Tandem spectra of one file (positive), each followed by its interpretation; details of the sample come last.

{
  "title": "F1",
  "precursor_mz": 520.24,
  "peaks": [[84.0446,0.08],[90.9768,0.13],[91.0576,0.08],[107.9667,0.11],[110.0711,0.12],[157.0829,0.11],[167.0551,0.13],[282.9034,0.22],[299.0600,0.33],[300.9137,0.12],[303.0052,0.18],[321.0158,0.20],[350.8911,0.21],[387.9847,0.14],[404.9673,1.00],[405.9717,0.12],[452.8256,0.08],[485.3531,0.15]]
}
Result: Low-mass fragments fit 110.0711 C5H8N3+, 84.0446 C4H6NO+. RT 8.5 min.

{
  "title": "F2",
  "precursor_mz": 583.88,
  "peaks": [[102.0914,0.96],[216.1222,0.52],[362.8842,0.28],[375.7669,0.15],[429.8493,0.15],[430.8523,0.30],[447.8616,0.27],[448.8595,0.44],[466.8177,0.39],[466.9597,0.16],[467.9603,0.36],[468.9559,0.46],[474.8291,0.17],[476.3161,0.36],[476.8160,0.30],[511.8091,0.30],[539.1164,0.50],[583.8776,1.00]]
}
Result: Reads as inorganic or metal-containing ion. RT 8.7 min.

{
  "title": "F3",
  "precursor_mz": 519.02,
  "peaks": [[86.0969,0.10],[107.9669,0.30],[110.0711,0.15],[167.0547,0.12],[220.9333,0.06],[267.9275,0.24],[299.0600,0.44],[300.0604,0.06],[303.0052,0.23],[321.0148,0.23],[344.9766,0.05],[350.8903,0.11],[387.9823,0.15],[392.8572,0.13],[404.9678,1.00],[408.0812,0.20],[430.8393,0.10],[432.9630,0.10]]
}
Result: Low-mass fragments fit 110.0711 C5H8N3+, 86.0969 C5H12N+. Possible markers: 110.0711 (histidine immonium). RT 8.6 min.

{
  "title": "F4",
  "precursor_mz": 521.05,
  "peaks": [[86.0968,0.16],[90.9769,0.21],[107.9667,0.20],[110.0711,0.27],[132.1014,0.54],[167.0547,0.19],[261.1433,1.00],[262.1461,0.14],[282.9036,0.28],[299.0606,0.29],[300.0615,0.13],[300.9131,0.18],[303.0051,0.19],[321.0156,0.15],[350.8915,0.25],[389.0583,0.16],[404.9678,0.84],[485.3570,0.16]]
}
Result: Low-mass fragments fit 110.0711 C5H8N3+, 86.0968 C5H12N+. Possible markers: 110.0711 (histidine immonium), 86.0968 (leucine or isoleucine immonium). RT 8.5 min.

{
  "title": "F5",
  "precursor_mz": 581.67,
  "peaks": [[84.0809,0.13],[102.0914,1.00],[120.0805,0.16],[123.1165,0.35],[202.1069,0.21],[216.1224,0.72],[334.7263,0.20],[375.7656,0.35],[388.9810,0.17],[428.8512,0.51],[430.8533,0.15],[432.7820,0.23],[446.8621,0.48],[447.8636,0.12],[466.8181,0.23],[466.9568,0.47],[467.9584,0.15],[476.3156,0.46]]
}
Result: Low-mass fragments fit 123.1165 C9H15+, 120.0805 C8H10N+, 102.0914 C5H12NO+, 84.0809 C5H10N+. Possible markers: 120.0805 (phenylalanine immonium). RT 8.7 min.

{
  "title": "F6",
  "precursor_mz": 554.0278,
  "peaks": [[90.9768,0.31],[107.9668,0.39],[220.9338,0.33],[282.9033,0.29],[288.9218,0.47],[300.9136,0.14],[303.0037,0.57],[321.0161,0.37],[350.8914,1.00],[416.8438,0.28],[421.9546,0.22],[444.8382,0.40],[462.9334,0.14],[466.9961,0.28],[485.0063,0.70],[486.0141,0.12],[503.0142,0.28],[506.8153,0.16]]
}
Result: Reads as inorganic or metal-containing ion. RT 8.6 min.

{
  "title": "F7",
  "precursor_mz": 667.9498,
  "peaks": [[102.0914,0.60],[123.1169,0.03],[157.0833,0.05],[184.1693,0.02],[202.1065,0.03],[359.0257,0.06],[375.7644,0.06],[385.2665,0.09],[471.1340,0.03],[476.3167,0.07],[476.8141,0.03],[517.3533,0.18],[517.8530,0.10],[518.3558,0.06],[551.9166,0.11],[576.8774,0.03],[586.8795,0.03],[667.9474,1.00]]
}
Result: Low-mass fragments fit 123.1169 C9H15+, 102.0914 C5H12NO+. RT 8.5 min.

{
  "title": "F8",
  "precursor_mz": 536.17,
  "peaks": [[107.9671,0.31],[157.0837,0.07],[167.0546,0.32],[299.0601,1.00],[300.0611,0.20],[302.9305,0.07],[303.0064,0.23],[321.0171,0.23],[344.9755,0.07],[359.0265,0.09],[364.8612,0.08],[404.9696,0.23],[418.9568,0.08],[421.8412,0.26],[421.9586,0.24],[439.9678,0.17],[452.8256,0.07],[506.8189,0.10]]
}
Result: Not annotated. RT 8.7 min.

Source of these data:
Sample origin: Nostoc punctiforme
Acquired on: Q Exactive
Preparation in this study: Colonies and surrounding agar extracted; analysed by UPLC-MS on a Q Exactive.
Run details: strain: ATCC 29133 (PCC 73102); genotype: wild type; extract: colony and surrounding agar
Project: Nostoc punctiforme ATCC 29133
Repository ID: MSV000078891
